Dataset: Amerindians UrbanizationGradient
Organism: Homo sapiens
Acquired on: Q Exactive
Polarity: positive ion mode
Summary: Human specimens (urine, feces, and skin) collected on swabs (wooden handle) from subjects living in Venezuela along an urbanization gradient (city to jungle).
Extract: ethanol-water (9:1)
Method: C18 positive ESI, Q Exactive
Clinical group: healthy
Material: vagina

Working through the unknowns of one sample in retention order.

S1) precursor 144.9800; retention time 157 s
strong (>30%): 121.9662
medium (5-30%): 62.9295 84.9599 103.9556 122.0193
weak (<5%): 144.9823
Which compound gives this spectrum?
Likely inorganic or metal-containing ion.

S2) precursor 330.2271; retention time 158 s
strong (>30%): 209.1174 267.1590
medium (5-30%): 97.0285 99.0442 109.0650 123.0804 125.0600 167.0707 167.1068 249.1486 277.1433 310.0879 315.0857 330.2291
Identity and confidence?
Ion C17H32NO5+, likely [M+NH4]+ of C17H28O5; structure open.
Candidates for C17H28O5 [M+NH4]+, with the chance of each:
  Arteether, CCOC1OC2OC3(C)CCC4C(C)CCC(C1C)C24OO3, p=22%
  none of these, p=78%

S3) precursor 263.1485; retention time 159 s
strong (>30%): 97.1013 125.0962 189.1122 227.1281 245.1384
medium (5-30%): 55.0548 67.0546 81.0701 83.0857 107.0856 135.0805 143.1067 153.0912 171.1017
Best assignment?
Precursor loses H2O to 245.1384, 2 H2O to 227.1281, C6H12O6 to 83.0857. Likely the lipid MG 9:1;O2 (C12H22O6, [M+H]+).

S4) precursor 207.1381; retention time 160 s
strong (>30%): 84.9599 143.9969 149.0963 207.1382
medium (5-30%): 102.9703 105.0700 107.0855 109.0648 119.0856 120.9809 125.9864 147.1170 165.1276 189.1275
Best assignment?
Precursor loses H2O to 189.1275, C2H2O to 165.1276, C2H4O2 to 147.1170. Ion formula C13H19O2+; adduct and structure open.

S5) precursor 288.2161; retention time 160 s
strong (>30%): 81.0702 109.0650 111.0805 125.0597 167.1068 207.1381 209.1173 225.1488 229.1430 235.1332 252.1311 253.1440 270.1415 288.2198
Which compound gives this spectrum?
Precursor loses C3H9N to 229.1430. Ion formula probably C15H30NO4+. A better scan would help confirm this.

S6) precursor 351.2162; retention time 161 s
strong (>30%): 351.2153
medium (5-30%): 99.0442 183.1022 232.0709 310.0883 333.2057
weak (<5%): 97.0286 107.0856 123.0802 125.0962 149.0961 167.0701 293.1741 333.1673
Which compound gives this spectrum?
Precursor loses H2O to 333.2057. Ion formula C20H31O5+; adduct and structure open. A better scan would help confirm this.

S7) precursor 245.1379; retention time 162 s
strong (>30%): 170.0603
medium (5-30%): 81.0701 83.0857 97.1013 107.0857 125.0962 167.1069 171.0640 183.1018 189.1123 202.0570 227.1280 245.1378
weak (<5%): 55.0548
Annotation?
Ion formula probably C12H21O5+. Some main peaks are unassigned, so the spectrum may be mixed.

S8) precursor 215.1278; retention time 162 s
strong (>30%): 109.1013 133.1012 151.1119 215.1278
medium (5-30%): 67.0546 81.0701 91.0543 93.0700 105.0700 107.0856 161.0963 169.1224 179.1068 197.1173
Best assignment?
Precursor loses 2 H2O to 179.1068, 3 H2O to 161.0963, CH2O2 + H2O to 151.1119. A weak lead: FA 11:2;O2, C11H18O4, [M+H]+.

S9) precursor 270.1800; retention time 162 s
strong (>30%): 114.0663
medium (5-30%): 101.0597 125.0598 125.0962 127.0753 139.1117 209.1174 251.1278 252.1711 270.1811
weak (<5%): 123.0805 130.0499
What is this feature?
Ion C13H24N3O3+, likely [M+H]+ of C13H23N3O3; structure open.

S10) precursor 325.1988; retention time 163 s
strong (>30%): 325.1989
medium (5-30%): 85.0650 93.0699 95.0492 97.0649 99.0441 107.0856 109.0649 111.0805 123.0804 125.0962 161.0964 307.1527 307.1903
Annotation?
Fragments with one fitting formula: 109.0649 C7H9O+, 99.0441 C5H7O2+, 95.0492 C6H7O+. No formula scored well. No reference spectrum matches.

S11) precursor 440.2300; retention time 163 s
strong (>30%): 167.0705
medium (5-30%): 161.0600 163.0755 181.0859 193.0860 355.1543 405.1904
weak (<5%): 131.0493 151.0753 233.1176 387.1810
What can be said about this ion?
[M+NH4]+ of C22H30O8; best candidate, uncertain: 5,5'-Dimethoxysecoisolariciresinol, COc1cc(CC(CO)C(CO)Cc2cc(OC)c(O)c(OC)c2)cc(OC)c1O. Likely class: Dibenzylbutane lignans.
Candidates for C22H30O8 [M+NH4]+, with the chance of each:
  5,5'-Dimethoxysecoisolariciresinol, COc1cc(CC(CO)C(CO)Cc2cc(OC)c(O)c(OC)c2)cc(OC)c1O, p=54%
  none of these, p=46%

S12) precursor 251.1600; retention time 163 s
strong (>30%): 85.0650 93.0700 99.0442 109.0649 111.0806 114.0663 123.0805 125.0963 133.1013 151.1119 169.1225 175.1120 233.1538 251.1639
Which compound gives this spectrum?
Fragments with one fitting formula: 169.1225 C10H17O2+, 114.0663 C4H8N3O+, 99.0442 C5H7O2+. Ranked ion formulas (unconfirmed): C10H23N2O5+, score 0.11. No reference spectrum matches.

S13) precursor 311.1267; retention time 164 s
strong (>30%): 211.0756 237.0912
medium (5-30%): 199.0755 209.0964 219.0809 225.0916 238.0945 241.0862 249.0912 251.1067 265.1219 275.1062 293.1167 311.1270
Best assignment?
Precursor loses H2O to 293.1167, 2 H2O to 275.1062. Ion C19H19O4+, likely [M+H]+ of C19H18O4; structure open.
Candidates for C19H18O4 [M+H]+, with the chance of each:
  O=C1CCc2ccc(O)c(c2)-c2cc(ccc2O)CCC2OC12, p=18%
  O=C1C=CCCc2ccc(O)c(c2)-c2cc(ccc2O)CC1O, p=7%
  O=C1Cc2ccc(O)c(c2)-c2cc(ccc2O)CCCC2OC12, p=5%
  O=C1C=CC(O)Cc2ccc(O)c(c2)-c2cc(ccc2O)CC1, p=3%
  none of these, p=67%

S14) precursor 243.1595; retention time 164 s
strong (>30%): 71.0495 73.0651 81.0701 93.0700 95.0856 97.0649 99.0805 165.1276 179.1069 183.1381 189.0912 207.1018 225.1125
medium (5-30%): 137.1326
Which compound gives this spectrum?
Precursor loses C2H4O2 to 183.1381. Ion C13H23O4+, likely [M+H]+ of C13H22O4; structure open.

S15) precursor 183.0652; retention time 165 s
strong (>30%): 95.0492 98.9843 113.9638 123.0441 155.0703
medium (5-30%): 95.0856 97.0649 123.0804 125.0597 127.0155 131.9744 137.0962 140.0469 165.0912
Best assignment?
Precursor loses CO to 155.0703, C2H4O2 to 123.0441, C3H2O3 to 97.0649. [M+H]+ of C9H10O4; a weak lead is Syringaldehyde, COc1cc(C=O)cc(OC)c1O or something close to it. Likely class: Phenols.
Candidates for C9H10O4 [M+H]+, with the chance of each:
  Syringaldehyde, COc1cc(C=O)cc(OC)c1O, p=10%
  none of these, p=90%

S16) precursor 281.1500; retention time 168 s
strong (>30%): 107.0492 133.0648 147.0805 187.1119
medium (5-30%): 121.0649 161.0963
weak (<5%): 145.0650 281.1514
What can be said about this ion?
Fragments with one fitting formula: 121.0649 C8H9O+, 107.0492 C7H7O+. No formula scored well. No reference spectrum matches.

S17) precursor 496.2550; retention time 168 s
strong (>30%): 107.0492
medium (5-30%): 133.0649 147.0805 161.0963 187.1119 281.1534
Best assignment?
[M+NH4]+ of C25H34O9; a weak lead is OCC1OC(OC(CCc2ccc(O)cc2)CC(O)CCc2ccc(O)cc2)C(O)C(O)C1O or something close to it.
Candidates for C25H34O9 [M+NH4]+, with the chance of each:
  OCC1OC(OC(CCc2ccc(O)cc2)CC(O)CCc2ccc(O)cc2)C(O)C(O)C1O, p=52%
  OCC1OC(OC(CCc2ccc(O)cc2)C(O)CCCc2ccc(O)cc2)C(O)C(O)C1O, p=6%
  none of these, p=42%

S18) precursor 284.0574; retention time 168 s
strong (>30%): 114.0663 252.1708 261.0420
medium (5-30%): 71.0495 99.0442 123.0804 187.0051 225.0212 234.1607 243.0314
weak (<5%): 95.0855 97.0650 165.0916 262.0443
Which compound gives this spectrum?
Fragments with one fitting formula: 99.0442 C5H7O2+, 71.0495 C4H7O+. No formula scored well. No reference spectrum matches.

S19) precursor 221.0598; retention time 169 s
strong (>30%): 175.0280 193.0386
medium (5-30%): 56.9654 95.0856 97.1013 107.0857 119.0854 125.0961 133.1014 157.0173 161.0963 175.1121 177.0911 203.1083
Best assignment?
No formula scored well. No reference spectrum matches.

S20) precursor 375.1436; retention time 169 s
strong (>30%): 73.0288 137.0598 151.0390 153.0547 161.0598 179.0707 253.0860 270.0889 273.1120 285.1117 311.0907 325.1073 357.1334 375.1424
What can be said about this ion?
Precursor loses H2O to 357.1334. Ion formula C20H23O7+; adduct and structure open. A better scan would help confirm this.

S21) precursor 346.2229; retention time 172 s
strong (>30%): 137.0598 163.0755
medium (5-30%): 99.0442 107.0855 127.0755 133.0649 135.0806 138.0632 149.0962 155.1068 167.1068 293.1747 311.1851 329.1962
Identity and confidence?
Precursor loses NH3 to 329.1962, H2O + NH3 to 311.1851. Ion C17H32NO6+, likely [M+NH4]+ of C17H28O6; structure open.

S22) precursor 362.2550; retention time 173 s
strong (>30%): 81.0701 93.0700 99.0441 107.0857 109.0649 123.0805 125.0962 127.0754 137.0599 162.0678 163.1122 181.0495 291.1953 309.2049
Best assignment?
[M+NH4]+ of C18H32O6; a weak lead is delta14-9-PhytoF, CCC(O)C=CC(O)C1CC(O)C(CCCCCCCC(=O)O)O1 or something close to it.
Candidates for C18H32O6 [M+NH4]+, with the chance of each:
  delta14-9-PhytoF, CCC(O)C=CC(O)C1CC(O)C(CCCCCCCC(=O)O)O1, p=7%
  FA 18:2+4O, CCC(O)C1CC(O)C(C=CC(O)CCCCCCCC(=O)O)O1, p=4%
  delta10-13-PhytoF, CCC1OC(C(O)C=CC(O)CCCCCCCC(=O)O)CC1O, p=3%
  none of these, p=86%

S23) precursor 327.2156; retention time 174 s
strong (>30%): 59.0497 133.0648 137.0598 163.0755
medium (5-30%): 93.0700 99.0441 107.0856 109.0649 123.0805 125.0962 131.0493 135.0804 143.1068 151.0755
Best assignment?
Ion C18H31O5+, likely [M+H]+ of C18H30O5; structure open.

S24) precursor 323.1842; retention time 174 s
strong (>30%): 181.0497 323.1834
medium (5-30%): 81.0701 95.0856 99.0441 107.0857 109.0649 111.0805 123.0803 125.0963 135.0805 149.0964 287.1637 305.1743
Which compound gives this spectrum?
Precursor loses H2O to 305.1743, 2 H2O to 287.1637. Fragments with one fitting formula: 111.0805 C7H11O+, 109.0649 C7H9O+, 99.0441 C5H7O2+. Ranked ion formulas (unconfirmed): C18H27O5+, score 0.78. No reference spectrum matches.

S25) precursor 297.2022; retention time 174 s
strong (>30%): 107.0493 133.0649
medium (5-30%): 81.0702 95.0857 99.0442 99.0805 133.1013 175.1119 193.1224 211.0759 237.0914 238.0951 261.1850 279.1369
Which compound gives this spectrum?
Fragments with one fitting formula: 99.0805 C6H11O+, 95.0857 C7H11+, 81.0702 C6H9+. No formula scored well. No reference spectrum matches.

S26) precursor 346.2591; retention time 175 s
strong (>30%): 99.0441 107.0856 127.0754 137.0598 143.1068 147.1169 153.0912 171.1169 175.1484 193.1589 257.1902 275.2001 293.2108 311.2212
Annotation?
Precursor loses H2O + NH3 to 311.2212. Ion C18H36NO5+, likely [M+NH4]+ of C18H32O5; structure open.

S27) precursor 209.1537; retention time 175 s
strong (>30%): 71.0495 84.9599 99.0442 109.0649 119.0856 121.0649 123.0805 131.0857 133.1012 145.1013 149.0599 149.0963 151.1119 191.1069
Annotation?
Ion C13H21O2+, likely [M+H]+ of C13H20O2; structure open.
Candidates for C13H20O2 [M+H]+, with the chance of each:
  CC(=O)C=CC12OC1(C)CCCC2(C)C, p=19%
  CC(=O)C=CC1C(C)=CC(O)CC1(C)C, p=11%
  CC(=O)C=CC1C(C)=CCC(O)C1(C)C, p=8%
  none of these, p=62%

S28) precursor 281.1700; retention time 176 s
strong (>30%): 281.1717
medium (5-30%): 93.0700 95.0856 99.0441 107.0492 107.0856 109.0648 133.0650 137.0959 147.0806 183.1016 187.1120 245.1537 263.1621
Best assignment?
Fragments with one fitting formula: 107.0856 C8H11+, 107.0492 C7H7O+, 93.0700 C7H9+. No formula scored well. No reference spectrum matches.

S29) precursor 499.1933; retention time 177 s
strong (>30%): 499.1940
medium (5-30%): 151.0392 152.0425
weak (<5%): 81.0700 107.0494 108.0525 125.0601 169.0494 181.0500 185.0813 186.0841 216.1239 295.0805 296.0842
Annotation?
Ion formula probably C25H32NaO9+. This ion alone may not settle the call.
